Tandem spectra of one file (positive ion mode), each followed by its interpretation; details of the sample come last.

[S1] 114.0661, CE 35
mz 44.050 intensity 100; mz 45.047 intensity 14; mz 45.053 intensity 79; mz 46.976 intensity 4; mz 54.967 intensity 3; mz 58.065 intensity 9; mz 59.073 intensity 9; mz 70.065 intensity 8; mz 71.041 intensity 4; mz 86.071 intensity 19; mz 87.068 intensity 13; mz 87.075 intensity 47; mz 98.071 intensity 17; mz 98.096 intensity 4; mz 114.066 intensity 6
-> The ion is C4H8N3O+. May be an in-source fragment. Some main peaks are unassigned, so the spectrum may be mixed. RT = 0.9 min

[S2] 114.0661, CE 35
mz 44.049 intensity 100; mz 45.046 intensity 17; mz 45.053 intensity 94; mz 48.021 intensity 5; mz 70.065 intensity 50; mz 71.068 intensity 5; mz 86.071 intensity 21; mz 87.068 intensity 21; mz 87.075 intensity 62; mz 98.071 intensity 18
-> The ion is C4H8N3O+. May be an in-source fragment. Some main peaks are unassigned, so the spectrum may be mixed. RT = 0.9 min

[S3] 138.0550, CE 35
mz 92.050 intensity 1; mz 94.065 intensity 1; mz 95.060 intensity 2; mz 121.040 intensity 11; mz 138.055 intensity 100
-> The ion is C7H8NO2+. This scan alone may not settle the call. RT = 0.9 min

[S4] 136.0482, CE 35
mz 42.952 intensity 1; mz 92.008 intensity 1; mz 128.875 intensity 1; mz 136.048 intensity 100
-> The ion is C4H7N3NaO+. This ion alone may not settle the call. RT = 0.9 min

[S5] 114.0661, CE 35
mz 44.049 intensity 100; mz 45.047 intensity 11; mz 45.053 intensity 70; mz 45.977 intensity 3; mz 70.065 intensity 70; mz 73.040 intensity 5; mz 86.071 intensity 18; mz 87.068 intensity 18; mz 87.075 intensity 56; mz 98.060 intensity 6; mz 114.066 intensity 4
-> The ion is C4H8N3O+. May be an in-source fragment. RT = 0.9 min

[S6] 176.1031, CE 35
mz 41.057 intensity 1; mz 60.056 intensity 5; mz 70.065 intensity 3 C4H8N+ loss of C2H6N2O3; mz 71.049 intensity 9 C4H7O+ loss of C2H7N3O2; mz 72.053 intensity 1; mz 74.018 intensity 1; mz 98.060 intensity 1; mz 105.001 intensity 2; mz 109.938 intensity 1; mz 116.071 intensity 2; mz 117.055 intensity 4 C5H9O3+ loss of CH5N3; mz 130.098 intensity 42 C5H12N3O+ loss of CH2O2; mz 131.101 intensity 3; mz 132.021 intensity 1; mz 134.081 intensity 8 C5H12NO3+ loss of CH2N2; mz 157.978 intensity 1; mz 159.076 intensity 1; mz 166.989 intensity 1; mz 176.103 intensity 100 precursor
-> Tentatively 5-Guanidino-2-hydroxypentanoic acid, N=C(N)NCCCC(O)C(=O)O (C6H13N3O3, [M+H]+). RT = 0.9 min.
Structure candidates for C6H13N3O3 [M+H]+, most likely first: 5-Guanidino-2-hydroxypentanoic acid, N=C(N)NCCCC(O)C(=O)O (0.59); something else (0.41)

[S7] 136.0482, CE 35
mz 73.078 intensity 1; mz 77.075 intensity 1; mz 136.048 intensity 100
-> The ion is C4H7N3NaO+. This ion alone may not settle the call. RT = 0.9 min

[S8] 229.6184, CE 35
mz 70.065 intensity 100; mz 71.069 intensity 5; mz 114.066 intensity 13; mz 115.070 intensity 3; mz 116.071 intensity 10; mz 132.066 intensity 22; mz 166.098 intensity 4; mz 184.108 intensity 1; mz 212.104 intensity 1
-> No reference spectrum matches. No confident formula. RT = 0.9 min

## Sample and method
Instrument: Thermo Orbitrap Exploris 480
Preparation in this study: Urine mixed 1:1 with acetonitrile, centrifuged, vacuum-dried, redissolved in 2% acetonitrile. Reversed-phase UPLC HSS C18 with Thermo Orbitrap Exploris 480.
Sample: run type: pooled QC; material: Urine; chromatography: Reversed phase; ACQUITY UPLC HSS C18 (100 x 2.1mm,1.8um)
Project: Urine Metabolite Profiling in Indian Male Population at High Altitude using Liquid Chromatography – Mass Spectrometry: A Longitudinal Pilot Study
